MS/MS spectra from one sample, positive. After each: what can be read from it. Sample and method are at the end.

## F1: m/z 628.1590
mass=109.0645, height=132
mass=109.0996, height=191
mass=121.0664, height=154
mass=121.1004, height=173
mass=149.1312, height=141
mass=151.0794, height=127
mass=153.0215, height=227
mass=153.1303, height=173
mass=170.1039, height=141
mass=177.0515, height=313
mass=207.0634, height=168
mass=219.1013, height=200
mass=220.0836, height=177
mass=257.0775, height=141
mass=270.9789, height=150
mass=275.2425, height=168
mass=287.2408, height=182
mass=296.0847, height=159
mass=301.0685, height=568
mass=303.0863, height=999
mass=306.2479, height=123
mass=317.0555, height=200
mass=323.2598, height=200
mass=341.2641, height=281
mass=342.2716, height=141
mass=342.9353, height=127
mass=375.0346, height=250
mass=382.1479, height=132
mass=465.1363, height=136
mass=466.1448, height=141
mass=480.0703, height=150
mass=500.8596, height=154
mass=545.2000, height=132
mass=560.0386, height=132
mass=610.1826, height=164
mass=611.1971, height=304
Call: Fragments with one fitting formula: 121.1004 C9H13+. It comes off at 173 s.

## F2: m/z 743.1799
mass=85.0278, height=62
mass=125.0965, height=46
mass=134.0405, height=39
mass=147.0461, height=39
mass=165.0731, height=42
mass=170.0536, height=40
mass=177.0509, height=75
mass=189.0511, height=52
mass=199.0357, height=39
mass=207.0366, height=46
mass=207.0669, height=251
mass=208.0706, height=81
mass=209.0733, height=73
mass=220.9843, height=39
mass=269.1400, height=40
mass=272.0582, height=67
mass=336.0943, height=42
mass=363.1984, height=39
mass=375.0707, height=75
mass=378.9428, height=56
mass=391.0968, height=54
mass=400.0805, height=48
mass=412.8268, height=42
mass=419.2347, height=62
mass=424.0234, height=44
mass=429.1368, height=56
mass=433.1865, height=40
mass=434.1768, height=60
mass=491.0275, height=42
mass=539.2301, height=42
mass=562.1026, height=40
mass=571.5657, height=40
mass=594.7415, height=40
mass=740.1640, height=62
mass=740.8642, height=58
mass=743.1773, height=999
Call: Fragments with one fitting formula: 125.0965 C8H13O+, 85.0278 C4H5O2+. It comes off at 215 s.

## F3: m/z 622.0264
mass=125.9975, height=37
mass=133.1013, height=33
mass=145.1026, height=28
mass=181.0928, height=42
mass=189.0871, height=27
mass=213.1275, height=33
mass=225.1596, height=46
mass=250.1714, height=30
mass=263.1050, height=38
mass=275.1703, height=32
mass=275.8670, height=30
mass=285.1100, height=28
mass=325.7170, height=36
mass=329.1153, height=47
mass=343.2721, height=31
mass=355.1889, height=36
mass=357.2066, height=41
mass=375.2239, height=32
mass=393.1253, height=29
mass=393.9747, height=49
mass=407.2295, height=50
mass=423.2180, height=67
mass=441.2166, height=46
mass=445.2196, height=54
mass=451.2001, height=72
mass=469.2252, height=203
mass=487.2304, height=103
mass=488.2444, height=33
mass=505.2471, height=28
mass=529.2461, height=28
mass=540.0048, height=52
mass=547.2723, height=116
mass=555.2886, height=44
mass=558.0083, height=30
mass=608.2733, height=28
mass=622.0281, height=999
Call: Mass differences fit CH2O2 + H2O to 558.0083. Fragments with one fitting formula: 133.1013 C10H13+. It comes off at 225 s.

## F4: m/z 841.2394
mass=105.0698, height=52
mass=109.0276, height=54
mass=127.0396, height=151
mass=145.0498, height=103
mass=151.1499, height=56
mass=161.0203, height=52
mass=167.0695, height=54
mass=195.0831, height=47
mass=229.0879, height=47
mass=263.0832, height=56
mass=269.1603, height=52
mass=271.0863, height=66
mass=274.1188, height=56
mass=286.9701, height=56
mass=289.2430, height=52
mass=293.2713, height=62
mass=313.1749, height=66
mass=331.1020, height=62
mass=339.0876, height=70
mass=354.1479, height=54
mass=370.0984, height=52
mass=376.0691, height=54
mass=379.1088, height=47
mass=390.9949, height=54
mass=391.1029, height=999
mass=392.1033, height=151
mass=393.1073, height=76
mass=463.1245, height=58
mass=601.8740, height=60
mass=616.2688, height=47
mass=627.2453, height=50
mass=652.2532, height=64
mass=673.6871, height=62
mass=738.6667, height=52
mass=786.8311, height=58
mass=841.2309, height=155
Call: Fragments with one fitting formula: 127.0396 C6H7O3+, 105.0698 C8H9+. It comes off at 245 s.

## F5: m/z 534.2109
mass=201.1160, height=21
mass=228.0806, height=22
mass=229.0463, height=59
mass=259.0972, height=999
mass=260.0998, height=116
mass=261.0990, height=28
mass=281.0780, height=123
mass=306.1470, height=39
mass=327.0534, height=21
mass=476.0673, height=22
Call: Ion formula probably C30H32NO8+. (p = 0.68). It comes off at 349 s.
Annotated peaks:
259.0972 C15H15O4+

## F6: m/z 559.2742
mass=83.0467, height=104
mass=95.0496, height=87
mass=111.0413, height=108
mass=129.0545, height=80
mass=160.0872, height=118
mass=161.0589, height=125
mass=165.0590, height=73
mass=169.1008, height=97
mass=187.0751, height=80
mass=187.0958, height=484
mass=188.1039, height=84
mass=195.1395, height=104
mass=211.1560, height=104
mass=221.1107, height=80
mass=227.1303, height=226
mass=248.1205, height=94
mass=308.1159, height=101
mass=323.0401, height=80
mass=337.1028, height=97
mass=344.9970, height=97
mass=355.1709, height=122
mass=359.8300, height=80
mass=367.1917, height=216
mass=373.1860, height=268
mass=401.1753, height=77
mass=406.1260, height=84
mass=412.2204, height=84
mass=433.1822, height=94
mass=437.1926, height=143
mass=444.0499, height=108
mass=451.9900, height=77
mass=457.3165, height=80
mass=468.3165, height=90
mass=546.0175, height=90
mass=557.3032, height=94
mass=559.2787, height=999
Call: Fragments with one fitting formula: 169.1008 C13H13+, 95.0496 C6H7O+. It comes off at 402 s.

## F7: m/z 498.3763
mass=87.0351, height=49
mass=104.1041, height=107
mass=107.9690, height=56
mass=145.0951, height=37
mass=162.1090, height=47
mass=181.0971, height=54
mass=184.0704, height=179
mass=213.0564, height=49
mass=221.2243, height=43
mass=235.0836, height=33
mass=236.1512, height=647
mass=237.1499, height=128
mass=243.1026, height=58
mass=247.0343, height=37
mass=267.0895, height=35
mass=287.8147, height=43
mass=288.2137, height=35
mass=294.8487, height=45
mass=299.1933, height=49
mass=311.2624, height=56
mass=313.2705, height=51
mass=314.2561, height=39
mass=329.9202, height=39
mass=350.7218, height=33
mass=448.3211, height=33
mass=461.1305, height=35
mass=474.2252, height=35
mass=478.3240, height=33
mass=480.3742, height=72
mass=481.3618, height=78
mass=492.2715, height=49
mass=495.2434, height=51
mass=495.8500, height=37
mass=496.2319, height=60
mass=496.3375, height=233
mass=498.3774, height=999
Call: Ion formula probably C28H52NO6+. This scan alone may not settle the call. It comes off at 440 s.

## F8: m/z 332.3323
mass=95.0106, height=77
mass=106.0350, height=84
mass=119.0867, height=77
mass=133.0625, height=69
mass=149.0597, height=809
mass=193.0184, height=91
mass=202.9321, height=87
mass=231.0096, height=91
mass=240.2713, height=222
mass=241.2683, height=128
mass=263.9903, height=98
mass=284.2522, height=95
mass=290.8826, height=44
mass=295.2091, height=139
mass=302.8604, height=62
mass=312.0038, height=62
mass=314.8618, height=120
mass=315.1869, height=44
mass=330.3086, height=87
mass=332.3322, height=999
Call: The ion is C23H42N+. This scan alone may not settle the call. Much of the strong signal is not assigned to this ion. It comes off at 477 s.

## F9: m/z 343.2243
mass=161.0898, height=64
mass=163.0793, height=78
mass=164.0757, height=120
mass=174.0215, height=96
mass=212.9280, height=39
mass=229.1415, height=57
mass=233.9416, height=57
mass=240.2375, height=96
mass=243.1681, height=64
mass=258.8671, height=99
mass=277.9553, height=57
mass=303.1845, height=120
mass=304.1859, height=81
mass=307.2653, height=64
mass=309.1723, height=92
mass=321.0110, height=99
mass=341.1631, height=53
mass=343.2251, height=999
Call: Ion formula probably C20H32NaO3+. Another ion of the same compound would help confirm this. It comes off at 539 s.

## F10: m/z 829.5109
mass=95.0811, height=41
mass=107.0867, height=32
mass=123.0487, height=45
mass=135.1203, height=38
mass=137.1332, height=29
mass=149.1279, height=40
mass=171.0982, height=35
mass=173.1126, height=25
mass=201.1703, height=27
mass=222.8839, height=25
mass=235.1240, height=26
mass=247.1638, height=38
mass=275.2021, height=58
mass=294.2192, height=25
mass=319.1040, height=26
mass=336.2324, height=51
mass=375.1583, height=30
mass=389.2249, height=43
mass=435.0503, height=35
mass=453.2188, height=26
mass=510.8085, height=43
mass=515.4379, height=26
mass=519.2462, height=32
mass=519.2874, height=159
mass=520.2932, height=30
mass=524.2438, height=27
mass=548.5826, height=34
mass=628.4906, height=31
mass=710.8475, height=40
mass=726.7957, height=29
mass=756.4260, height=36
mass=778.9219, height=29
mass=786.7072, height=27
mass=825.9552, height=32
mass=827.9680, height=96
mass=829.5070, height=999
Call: Fragments with one fitting formula: 149.1279 C6H17N2O2+, 137.1332 C10H17+. It comes off at 592 s.

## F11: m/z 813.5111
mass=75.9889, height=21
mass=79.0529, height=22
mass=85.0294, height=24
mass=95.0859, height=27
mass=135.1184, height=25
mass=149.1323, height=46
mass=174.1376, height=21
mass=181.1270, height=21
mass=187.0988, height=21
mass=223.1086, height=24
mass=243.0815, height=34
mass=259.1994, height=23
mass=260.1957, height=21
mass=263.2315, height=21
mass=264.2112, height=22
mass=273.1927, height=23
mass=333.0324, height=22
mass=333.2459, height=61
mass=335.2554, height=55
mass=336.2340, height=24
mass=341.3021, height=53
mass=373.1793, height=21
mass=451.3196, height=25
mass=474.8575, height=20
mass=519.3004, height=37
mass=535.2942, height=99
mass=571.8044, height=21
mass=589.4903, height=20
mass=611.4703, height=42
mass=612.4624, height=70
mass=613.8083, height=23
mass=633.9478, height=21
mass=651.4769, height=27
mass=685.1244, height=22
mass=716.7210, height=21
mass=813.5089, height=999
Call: Fragments with one fitting formula: 149.1323 C11H17+, 95.0859 C7H11+. It comes off at 632 s.

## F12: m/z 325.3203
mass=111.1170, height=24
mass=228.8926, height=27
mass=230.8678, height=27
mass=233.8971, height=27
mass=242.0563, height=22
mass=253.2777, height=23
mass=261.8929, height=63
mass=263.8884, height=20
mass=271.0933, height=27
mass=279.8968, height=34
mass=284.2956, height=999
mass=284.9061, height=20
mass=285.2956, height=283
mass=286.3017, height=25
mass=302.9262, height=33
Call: Candidate ion formulas, none certain: C20H41N2O+ (30% of fragment height). It comes off at 694 s.

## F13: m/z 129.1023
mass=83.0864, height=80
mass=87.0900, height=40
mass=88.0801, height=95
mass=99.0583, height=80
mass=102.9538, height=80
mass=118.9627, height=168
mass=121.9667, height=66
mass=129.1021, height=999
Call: Ion formula probably C6H13N2O+. It comes off at 840 s.

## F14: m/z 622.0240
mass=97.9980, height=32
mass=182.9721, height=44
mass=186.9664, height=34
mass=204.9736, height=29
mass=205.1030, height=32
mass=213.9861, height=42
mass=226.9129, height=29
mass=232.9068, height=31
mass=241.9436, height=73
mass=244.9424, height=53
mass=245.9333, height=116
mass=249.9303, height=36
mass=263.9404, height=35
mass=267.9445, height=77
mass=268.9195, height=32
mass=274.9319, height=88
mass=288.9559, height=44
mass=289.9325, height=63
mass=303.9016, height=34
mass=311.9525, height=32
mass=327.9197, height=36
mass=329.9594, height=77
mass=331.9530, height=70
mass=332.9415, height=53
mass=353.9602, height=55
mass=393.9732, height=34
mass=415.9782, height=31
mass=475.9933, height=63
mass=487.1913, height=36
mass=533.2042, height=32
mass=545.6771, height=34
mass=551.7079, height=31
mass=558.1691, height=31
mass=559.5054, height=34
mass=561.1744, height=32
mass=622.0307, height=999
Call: Likely inorganic or metal-containing ion. (p = 0.65). It comes off at 899 s.

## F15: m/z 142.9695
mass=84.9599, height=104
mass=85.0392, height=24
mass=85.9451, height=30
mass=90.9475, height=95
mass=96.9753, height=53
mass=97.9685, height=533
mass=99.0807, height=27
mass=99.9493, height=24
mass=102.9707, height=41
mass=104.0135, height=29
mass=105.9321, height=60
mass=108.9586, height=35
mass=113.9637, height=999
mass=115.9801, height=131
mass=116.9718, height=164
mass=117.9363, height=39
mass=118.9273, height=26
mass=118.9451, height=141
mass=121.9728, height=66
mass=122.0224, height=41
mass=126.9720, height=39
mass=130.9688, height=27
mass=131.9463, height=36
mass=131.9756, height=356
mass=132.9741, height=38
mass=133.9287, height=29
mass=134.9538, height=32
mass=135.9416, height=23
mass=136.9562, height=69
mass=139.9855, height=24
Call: Likely inorganic or metal-containing ion. (p = 0.80). It comes off at 900 s.

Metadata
Organism: Citrus sinensis
Acquired on: maXis 4G
Preparation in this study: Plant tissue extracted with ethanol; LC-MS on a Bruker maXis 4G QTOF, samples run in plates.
Genotype: rootstock: Swingle
Hlb disease rating: 4
Health: Sick
Strain: Valencia
Material: Leaf
Title: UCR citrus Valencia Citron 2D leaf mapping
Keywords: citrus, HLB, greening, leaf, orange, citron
